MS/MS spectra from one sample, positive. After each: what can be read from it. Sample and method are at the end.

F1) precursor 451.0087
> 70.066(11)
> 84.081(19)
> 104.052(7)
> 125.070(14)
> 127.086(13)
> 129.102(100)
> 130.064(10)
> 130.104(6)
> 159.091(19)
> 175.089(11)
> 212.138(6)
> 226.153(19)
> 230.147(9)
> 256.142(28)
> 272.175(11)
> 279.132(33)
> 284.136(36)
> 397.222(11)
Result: By mass alone: 159.091 C10H11N2+, 130.064 C9H8N+, 84.081 C5H10N+. Often a marker: 159.091 (tryptophan immonium), 84.081 (lysine or pipecolate immonium); isomers are possible. Formula: undetermined. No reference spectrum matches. RT = 3.9 min

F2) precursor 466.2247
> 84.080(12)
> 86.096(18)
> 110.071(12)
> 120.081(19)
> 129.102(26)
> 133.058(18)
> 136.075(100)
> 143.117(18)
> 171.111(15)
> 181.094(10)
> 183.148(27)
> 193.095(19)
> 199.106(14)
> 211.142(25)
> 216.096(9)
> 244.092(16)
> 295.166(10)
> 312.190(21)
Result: By mass alone: 120.081 C8H10N+, 110.071 C5H8N3+, 86.096 C5H12N+, 84.080 C5H10N+. Often a marker: 120.081 (phenylalanine immonium), 86.096 (leucine or isoleucine immonium); isomers are possible. Formula: undetermined. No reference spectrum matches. RT = 3.8 min

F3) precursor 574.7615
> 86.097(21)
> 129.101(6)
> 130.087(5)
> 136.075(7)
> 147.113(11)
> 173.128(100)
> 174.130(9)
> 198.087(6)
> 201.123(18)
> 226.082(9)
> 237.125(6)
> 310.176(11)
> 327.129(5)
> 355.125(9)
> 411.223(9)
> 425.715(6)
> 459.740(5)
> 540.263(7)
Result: By mass alone: 130.087 C6H12NO2+, 86.097 C5H12N+. Often a marker: 86.097 (leucine or isoleucine immonium); isomers are possible. Formula: undetermined. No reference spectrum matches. RT = 3.6 min

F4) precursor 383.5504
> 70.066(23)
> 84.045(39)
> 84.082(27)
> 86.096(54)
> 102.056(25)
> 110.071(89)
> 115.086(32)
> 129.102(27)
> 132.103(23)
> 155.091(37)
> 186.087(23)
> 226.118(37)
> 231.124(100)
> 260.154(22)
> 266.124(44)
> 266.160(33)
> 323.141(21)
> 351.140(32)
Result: By mass alone: 132.103 C6H14NO2+, 115.086 C5H11N2O+, 86.096 C5H12N+, 84.045 C4H6NO+, 70.066 C4H8N+. Often a marker: 86.096 (leucine or isoleucine immonium), 84.045 (glutamate or glutamine fragment), 70.066 (proline immonium); isomers are possible. Formula: undetermined. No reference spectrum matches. RT = 3.6 min

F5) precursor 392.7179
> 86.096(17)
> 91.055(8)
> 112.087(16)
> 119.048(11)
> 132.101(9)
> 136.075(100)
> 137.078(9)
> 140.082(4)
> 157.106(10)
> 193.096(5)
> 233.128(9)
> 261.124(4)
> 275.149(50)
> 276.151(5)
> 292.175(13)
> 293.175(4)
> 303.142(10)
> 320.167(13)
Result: By mass alone: 112.087 C5H10N3+, 91.055 C7H7+, 86.096 C5H12N+. Often a marker: 86.096 (leucine or isoleucine immonium); isomers are possible. Formula: undetermined. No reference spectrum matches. RT = 3.9 min

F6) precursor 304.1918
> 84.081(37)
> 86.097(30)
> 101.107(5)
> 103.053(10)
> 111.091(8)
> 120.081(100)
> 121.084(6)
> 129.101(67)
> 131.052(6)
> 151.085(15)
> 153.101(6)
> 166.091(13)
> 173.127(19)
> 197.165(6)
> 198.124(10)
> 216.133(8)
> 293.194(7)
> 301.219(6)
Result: By mass alone: 120.081 C8H10N+, 103.053 C8H7+, 101.107 C5H13N2+, 86.097 C5H12N+, 84.081 C5H10N+. Often a marker: 120.081 (phenylalanine immonium), 86.097 (leucine or isoleucine immonium), 84.081 (lysine or pipecolate immonium); isomers are possible. Formula: undetermined. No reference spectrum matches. RT = 3.9 min

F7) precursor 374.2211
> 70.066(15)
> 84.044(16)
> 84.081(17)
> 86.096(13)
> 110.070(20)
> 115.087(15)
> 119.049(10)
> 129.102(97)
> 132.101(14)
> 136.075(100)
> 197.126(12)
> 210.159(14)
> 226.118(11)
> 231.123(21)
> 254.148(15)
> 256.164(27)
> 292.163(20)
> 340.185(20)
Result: By mass alone: 115.087 C5H11N2O+, 86.096 C5H12N+, 84.081 C5H10N+, 84.044 C4H6NO+, 70.066 C4H8N+. Often a marker: 84.081 (lysine or pipecolate immonium), 84.044 (glutamate or glutamine fragment); isomers are possible. Formula: undetermined. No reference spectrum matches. RT = 3.7 min

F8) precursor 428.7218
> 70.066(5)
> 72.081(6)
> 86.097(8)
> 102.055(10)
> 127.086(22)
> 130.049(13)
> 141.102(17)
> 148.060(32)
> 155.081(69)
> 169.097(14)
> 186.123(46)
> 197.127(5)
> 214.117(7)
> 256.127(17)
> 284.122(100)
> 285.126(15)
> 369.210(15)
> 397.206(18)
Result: By mass alone: 130.049 C5H8NO3+, 102.055 C4H8NO2+, 86.097 C5H12N+, 72.081 C4H10N+, 70.066 C4H8N+. Formula: undetermined. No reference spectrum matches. RT = 3.6 min

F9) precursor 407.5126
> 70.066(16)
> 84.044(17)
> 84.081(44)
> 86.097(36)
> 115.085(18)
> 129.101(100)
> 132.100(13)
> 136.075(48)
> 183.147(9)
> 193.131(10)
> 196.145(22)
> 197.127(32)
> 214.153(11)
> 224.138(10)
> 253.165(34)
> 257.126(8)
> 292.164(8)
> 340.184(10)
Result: By mass alone: 86.097 C5H12N+, 84.081 C5H10N+, 84.044 C4H6NO+, 70.066 C4H8N+. Often a marker: 86.097 (leucine or isoleucine immonium), 84.081 (lysine or pipecolate immonium), 84.044 (glutamate or glutamine fragment); isomers are possible. Formula: undetermined. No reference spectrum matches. RT = 3.8 min

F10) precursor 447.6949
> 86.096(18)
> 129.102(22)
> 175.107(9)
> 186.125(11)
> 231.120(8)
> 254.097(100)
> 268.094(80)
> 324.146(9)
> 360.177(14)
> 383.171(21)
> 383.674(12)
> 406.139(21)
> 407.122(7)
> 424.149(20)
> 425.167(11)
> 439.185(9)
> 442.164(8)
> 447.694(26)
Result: By mass alone: 86.096 C5H12N+. Often a marker: 86.096 (leucine or isoleucine immonium); isomers are possible. Formula: undetermined. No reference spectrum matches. RT = 3.6 min

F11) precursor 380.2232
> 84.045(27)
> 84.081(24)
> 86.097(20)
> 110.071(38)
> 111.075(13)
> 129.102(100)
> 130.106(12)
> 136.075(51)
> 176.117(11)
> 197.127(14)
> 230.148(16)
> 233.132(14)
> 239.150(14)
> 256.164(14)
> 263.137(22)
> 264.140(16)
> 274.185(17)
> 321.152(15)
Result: By mass alone: 129.102 C6H13N2O+, 110.071 C5H8N3+, 86.097 C5H12N+, 84.081 C5H10N+, 84.045 C4H6NO+. Often a marker: 110.071 (histidine immonium), 86.097 (leucine or isoleucine immonium), 84.081 (lysine or pipecolate immonium); isomers are possible. Formula: undetermined. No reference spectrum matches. RT = 3.6 min

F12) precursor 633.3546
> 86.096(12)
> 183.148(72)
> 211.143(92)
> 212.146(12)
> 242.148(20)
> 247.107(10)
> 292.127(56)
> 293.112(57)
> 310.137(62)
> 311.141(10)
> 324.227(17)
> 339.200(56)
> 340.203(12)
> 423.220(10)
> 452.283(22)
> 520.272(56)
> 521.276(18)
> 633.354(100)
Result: By mass alone: 86.096 C5H12N+. Formula: undetermined. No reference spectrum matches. RT = 3.7 min

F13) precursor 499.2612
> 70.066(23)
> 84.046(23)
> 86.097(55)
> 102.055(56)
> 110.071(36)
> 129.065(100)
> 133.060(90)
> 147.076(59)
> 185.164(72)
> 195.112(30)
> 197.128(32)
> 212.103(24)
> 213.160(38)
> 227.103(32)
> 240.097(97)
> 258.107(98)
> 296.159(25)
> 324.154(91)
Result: By mass alone: 147.076 C5H11N2O3+, 129.065 C5H9N2O2+, 110.071 C5H8N3+, 102.055 C4H8NO2+, 86.097 C5H12N+, 70.066 C4H8N+. Often a marker: 110.071 (histidine immonium), 86.097 (leucine or isoleucine immonium), 70.066 (proline immonium); isomers are possible. Formula: undetermined. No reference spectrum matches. RT = 3.6 min

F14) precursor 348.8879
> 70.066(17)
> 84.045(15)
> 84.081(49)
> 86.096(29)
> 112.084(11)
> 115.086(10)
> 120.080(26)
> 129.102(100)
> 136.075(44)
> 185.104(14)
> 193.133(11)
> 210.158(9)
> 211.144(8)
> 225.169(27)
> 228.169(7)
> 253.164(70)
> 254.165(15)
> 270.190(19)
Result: By mass alone: 115.086 C5H11N2O+, 86.096 C5H12N+, 84.081 C5H10N+, 84.045 C4H6NO+, 70.066 C4H8N+. Often a marker: 86.096 (leucine or isoleucine immonium), 84.081 (lysine or pipecolate immonium), 70.066 (proline immonium); isomers are possible. Formula: undetermined. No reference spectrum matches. RT = 3.8 min

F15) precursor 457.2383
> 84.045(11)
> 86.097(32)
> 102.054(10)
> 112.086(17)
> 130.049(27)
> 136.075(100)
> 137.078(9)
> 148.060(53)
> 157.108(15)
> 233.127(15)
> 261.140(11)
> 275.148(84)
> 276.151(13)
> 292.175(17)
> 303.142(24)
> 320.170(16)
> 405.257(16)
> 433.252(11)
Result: By mass alone: 157.108 C6H13N4O+, 130.049 C5H8NO3+, 112.086 C5H10N3+, 102.054 C4H8NO2+, 86.097 C5H12N+, 84.045 C4H6NO+. Often a marker: 86.097 (leucine or isoleucine immonium); isomers are possible. Formula: undetermined. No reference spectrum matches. RT = 3.7 min

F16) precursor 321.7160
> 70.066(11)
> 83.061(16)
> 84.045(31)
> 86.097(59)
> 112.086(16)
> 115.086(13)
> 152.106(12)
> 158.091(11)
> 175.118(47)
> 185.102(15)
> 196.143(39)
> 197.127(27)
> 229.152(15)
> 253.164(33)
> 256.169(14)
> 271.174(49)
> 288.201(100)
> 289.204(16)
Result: By mass alone: 115.086 C5H11N2O+, 112.086 C5H10N3+, 86.097 C5H12N+, 84.045 C4H6NO+, 83.061 C4H7N2+, 70.066 C4H8N+. Often a marker: 86.097 (leucine or isoleucine immonium), 84.045 (glutamate or glutamine fragment); isomers are possible. Formula: undetermined. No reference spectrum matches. RT = 3.9 min

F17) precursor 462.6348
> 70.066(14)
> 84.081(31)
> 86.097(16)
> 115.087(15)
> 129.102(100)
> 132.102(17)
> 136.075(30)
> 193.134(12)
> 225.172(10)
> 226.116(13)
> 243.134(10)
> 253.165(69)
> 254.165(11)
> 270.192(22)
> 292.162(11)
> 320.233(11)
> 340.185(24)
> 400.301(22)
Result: By mass alone: 115.087 C5H11N2O+, 86.097 C5H12N+, 84.081 C5H10N+. Often a marker: 86.097 (leucine or isoleucine immonium), 84.081 (lysine or pipecolate immonium); isomers are possible. Formula: undetermined. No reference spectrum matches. RT = 3.6 min

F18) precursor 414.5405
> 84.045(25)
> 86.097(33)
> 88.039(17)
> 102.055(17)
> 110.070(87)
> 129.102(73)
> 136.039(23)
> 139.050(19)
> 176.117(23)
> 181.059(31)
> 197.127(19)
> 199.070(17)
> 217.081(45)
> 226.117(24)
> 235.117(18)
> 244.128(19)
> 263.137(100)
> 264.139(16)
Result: By mass alone: 139.050 C6H7N2O2+, 102.055 C4H8NO2+, 88.039 C3H6NO2+, 86.097 C5H12N+, 84.045 C4H6NO+. Often a marker: 86.097 (leucine or isoleucine immonium), 84.045 (glutamate or glutamine fragment); isomers are possible. Formula: undetermined. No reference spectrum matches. RT = 3.8 min

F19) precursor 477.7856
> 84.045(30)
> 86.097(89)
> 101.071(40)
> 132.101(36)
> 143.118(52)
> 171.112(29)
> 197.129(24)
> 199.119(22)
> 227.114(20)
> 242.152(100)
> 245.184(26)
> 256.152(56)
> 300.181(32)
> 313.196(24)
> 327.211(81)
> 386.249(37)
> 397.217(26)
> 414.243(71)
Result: By mass alone: 101.071 C4H9N2O+, 86.097 C5H12N+, 84.045 C4H6NO+. Often a marker: 86.097 (leucine or isoleucine immonium), 84.045 (glutamate or glutamine fragment); isomers are possible. Formula: undetermined. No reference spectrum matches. RT = 3.8 min

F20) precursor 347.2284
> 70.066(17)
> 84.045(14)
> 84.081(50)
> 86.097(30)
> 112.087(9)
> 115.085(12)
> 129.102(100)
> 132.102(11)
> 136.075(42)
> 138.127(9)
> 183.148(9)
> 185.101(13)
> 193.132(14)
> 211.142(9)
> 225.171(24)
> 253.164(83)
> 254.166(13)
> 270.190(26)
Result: By mass alone: 138.127 C9H16N+, 112.087 C5H10N3+, 86.097 C5H12N+, 84.081 C5H10N+, 84.045 C4H6NO+, 70.066 C4H8N+. Often a marker: 86.097 (leucine or isoleucine immonium), 84.081 (lysine or pipecolate immonium), 70.066 (proline immonium); isomers are possible. Formula: undetermined. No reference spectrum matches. RT = 3.6 min

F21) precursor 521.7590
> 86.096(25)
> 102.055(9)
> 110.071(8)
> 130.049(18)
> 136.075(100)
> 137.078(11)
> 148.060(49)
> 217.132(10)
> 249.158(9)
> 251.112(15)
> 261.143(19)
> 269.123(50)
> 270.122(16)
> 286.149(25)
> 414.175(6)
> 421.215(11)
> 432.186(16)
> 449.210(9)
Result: By mass alone: 130.049 C5H8NO3+, 110.071 C5H8N3+, 102.055 C4H8NO2+, 86.096 C5H12N+. Often a marker: 86.096 (leucine or isoleucine immonium); isomers are possible. Formula: undetermined. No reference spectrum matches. RT = 3.8 min

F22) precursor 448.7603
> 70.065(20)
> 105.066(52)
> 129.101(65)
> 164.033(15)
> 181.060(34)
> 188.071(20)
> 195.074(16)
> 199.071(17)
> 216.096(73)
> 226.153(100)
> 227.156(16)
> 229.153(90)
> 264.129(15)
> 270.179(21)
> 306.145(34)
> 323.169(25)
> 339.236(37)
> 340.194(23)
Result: By mass alone: 70.065 C4H8N+. Often a marker: 70.065 (proline immonium); isomers are possible. Formula: undetermined. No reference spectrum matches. RT = 3.7 min

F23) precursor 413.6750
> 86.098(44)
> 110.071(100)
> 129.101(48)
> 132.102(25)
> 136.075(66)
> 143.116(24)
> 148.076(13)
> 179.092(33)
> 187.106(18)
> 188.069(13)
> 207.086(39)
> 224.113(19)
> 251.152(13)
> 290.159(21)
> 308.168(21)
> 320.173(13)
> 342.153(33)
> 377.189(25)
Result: By mass alone: 110.071 C5H8N3+. Often a marker: 110.071 (histidine immonium); isomers are possible. Formula: undetermined. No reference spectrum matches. RT = 3.7 min

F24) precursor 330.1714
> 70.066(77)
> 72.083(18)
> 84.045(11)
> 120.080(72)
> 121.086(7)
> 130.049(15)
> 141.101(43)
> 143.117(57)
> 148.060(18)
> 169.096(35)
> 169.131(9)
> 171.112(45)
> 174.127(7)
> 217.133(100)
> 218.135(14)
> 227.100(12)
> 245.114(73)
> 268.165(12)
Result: By mass alone: 130.049 C5H8NO3+, 120.080 C8H10N+, 84.045 C4H6NO+, 70.066 C4H8N+. Often a marker: 120.080 (phenylalanine immonium), 70.066 (proline immonium); isomers are possible. Formula: undetermined. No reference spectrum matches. RT = 3.7 min

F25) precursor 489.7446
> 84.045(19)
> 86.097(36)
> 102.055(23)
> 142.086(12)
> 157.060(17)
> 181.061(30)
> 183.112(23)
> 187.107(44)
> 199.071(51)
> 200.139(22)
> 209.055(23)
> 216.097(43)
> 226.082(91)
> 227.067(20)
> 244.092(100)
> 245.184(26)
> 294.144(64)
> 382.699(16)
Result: By mass alone: 157.060 C6H9N2O3+, 102.055 C4H8NO2+, 86.097 C5H12N+, 84.045 C4H6NO+. Often a marker: 86.097 (leucine or isoleucine immonium), 84.045 (glutamate or glutamine fragment); isomers are possible. Formula: undetermined. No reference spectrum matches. RT = 3.6 min

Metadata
Source given for the study: food metagenome
Mass spectrometer: maXis
Study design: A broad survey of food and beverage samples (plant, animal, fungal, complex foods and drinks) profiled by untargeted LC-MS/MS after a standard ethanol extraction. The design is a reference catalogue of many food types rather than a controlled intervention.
Material: Cheese_cow_semi_hard_or_soft
Extract: ethanol-water (19:1)
Method: C18 reverse phase UHPLC, ESI positive, Bruker maXis impact HD
Setting: solid material, frozen
Study: GFOP - Food - Beverage - Data set 1
